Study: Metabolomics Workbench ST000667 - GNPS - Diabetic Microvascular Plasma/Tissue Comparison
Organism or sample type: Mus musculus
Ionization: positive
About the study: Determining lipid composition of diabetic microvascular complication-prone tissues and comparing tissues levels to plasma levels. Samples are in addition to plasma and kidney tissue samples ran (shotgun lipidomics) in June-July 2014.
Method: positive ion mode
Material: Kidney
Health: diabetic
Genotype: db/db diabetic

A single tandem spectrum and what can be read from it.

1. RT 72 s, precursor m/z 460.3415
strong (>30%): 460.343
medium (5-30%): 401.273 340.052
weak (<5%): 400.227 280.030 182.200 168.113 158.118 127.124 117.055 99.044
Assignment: Fragments with one fitting formula: 127.124 C7H15N2+, 117.055 C5H9O3+.
